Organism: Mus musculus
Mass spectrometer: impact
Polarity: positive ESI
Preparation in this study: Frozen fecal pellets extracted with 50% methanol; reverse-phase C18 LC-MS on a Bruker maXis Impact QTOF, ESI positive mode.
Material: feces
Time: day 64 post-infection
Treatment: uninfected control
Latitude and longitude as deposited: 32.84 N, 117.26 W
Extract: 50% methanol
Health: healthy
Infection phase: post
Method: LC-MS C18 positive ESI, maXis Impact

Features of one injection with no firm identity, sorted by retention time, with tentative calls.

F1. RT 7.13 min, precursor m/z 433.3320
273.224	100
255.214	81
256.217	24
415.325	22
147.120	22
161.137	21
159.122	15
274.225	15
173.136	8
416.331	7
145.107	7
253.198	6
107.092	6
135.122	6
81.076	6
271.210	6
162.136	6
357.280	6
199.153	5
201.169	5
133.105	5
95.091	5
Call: Tentative composition C27H45O4+. This scan alone may not settle the call.
Candidates for C27H44O4 [M+H]+, with the chance of each: 17% CC1COC(C2(O)OC3CC4C5CCC6CC(O)CCC6(C)C5CCC4(C)C3C2C)C1; 4% CC1COC2(OC3CC4C5CCC6CC(O)CCC6(C)C5CCC4(C)C3C2C)C(O)C1; 4% Barbourgenin, CC1C2C(CC3C4CCC5CC(O)CCC5(C)C4CCC32C)OC12CCC(CO)CO2; 75% other
Assigned peaks: 255.214: C19H27+; 271.210: C19H27O+; 273.224: C19H29O+; 357.280: C24H37O2+ (loss of C3H8O2); 415.325: C27H43O3+ (loss of H2O)

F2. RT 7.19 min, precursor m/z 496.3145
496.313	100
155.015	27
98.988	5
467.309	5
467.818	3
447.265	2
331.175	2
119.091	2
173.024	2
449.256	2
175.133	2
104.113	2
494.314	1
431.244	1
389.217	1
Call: Tentative composition C24H48O8P+. What was isolated is the M+1 isotope of that ion.

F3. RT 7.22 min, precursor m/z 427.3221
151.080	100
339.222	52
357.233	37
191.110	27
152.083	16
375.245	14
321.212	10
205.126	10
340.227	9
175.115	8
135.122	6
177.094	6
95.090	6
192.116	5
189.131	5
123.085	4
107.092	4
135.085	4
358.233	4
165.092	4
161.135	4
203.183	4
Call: Likely formula C28H42O3 ([M+H]+, ion C28H43O3+). Some main peaks are unassigned, so the spectrum may be mixed.

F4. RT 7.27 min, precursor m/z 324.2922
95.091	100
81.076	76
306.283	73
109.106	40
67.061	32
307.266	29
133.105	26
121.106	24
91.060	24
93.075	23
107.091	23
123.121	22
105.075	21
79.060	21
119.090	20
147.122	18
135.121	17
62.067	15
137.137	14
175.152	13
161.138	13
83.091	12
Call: Tentative composition C20H38NO2+. This scan alone may not settle the call. Some main peaks are unassigned, so the spectrum may be mixed.

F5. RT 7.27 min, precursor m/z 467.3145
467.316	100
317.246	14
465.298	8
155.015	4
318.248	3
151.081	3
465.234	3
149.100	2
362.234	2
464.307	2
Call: Tentative composition C28H44NaO4+. This scan alone may not settle the call.

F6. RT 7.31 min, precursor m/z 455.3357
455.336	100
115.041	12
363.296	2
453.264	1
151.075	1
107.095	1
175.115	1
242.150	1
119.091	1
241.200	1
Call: Ion formula C24H48NaO6+; adduct and structure open. This scan alone may not settle the call.

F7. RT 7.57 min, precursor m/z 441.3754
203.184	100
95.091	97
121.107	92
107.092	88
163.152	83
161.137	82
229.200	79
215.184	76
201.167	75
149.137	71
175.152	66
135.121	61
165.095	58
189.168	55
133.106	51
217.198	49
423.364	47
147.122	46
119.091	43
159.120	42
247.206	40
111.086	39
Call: Tentative composition C30H49O2+. This scan alone may not settle the call. Some main peaks are unassigned, so the spectrum may be mixed.

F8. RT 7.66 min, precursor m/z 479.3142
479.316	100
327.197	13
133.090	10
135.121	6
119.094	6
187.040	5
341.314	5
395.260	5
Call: Tentative composition C29H44NaO4+. This scan alone may not settle the call.

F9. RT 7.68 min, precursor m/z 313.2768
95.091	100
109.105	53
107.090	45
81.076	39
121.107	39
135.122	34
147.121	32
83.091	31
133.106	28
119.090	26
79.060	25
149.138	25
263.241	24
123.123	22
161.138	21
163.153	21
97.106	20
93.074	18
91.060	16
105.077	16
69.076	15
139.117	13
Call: Tentative composition C19H37O3+. This scan alone may not settle the call. Some main peaks are unassigned, so the spectrum may be mixed.

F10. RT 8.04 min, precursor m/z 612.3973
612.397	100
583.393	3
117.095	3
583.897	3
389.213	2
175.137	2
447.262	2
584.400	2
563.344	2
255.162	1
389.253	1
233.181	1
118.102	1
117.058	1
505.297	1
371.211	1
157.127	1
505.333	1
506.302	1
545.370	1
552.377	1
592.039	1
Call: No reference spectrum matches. No formula scored well. Precursor loses CO to 584.400, C2H4O2 to 552.377.

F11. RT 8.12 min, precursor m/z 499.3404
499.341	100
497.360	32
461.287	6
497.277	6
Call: Tentative composition C29H48NaO5+. This scan alone may not settle the call.

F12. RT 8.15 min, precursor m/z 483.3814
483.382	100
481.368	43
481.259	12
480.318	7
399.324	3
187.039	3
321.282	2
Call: Tentative composition C30H52NaO3+. This scan alone may not settle the call.

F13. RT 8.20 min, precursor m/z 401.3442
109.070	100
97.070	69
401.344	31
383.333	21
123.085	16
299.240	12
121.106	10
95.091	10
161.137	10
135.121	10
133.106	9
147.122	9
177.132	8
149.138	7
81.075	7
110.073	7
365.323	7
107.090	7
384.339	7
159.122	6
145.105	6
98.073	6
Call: Likely formula C27H44O2 ([M+H]+, ion C27H45O2+). Some main peaks are unassigned, so the spectrum may be mixed.

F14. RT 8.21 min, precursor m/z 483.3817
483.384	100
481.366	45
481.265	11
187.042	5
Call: Tentative composition C30H52NaO3+. This scan alone may not settle the call.

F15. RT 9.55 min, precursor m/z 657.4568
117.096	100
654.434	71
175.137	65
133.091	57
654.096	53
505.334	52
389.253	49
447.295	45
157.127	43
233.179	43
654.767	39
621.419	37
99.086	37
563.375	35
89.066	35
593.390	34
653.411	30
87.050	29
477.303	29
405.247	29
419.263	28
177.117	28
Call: Tentative composition C34H66NaO10+. The call may need more than this one scan. Some main peaks are unassigned, so the spectrum may be mixed.

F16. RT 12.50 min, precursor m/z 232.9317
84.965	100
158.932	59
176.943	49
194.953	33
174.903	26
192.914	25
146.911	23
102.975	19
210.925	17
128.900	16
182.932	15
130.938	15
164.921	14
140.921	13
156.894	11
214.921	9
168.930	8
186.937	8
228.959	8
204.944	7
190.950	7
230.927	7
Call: Reads as inorganic or metal-containing ion.
